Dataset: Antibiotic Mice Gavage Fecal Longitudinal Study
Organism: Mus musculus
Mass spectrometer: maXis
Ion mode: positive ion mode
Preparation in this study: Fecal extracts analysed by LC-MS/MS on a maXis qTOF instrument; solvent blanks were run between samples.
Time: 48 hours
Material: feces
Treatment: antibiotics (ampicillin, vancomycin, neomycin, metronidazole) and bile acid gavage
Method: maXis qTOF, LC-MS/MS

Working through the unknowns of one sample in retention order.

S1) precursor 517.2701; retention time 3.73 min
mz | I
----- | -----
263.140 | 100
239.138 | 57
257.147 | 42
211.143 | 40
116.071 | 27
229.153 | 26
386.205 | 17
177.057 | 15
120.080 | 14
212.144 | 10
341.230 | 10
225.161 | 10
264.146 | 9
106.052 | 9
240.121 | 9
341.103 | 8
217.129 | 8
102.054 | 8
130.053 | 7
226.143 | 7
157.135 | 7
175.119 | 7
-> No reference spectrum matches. Formula: undetermined. Low-mass fragments fit 120.080 C8H10N+, 116.071 C5H10NO2+, 102.054 C4H8NO2+.

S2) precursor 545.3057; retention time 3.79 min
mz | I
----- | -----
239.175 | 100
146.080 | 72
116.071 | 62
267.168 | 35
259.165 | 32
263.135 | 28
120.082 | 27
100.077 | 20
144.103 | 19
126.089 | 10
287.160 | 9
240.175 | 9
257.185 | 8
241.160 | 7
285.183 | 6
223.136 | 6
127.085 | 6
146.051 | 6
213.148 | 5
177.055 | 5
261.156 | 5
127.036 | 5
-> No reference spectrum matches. Formula: undetermined. Low-mass fragments fit 146.080 C6H12NO3+, 116.071 C5H10NO2+.

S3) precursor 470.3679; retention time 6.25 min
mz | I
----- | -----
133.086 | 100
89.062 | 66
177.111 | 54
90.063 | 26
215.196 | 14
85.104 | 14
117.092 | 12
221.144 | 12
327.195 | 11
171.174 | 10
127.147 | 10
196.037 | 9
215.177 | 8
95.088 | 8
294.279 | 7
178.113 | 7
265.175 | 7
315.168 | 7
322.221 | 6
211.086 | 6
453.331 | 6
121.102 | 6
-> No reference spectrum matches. Formula: undetermined. Low-mass fragments fit 133.086 C6H13O3+, 127.147 C9H19+, 121.102 C9H13+. Often a marker: 133.086 (polyethylene glycol unit); isomers are possible.

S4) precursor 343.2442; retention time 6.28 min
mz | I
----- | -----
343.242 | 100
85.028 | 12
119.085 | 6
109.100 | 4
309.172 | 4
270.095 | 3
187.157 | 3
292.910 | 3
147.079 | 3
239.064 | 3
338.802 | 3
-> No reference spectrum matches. Formula: undetermined. Low-mass fragments fit 119.085 C9H11+, 109.100 C8H13+, 85.028 C4H5O2+.

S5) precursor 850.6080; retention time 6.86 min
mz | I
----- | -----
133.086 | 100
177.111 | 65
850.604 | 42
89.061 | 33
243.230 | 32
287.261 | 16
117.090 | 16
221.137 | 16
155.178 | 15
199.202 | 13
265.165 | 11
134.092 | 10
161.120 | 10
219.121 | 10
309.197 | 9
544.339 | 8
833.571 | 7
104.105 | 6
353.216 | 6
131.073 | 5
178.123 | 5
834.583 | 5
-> Likely formula C41H84O16 ([M+NH4]+, ion C41H88NO16+).
Ranked candidates for C41H84O16 [M+NH4]+: 45% CCCCCCCCCCCOCCOCCOCCOCCOCCOCCOCCOCCOCCOCCOCCOCCOCCOCCOCCO | 55% other
Peak assignments: 117.090 C6H13O2+ | 133.086 C6H13O3+ | 155.178 C11H23+ | 161.120 C11H15N+• | 177.111 C8H17O4+ | 178.123 C11H16NO+ | 221.137 C10H21O5+ | 243.230 C15H31O2+ | 265.165 C12H25O6+ | 287.261 C20H33N+• | 353.216 C16H33O8+ | 850.604 C41H88NO16+ (precursor)

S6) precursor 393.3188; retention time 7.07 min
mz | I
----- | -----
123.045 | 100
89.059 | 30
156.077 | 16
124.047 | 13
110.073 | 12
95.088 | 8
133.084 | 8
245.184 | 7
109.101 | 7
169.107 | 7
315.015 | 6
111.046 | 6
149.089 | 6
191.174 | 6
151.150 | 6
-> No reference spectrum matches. Formula: undetermined. Low-mass fragments fit 123.045 C7H7O2+, 109.101 C8H13+, 89.059 C4H9O2+. Often a marker: 89.059 (polyethylene glycol unit); isomers are possible.

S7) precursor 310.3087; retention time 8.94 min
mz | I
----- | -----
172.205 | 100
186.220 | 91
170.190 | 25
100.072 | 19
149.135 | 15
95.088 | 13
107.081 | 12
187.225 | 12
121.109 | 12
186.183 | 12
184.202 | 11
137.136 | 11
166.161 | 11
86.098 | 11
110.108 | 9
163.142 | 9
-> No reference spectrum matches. Formula: undetermined. Low-mass fragments fit 170.190 C11H24N+, 107.081 C3H11N2O2+.

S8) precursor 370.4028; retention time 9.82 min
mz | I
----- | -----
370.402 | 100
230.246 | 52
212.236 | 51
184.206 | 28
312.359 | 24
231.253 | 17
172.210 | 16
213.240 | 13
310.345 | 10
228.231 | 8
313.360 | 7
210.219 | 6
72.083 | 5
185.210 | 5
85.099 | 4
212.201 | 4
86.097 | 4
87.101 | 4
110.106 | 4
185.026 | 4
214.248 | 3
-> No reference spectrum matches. Tentative formulas, best first: C24H52NO+ (score 0.39, explains 45%). Low-mass fragments fit 86.097 C5H12N+.
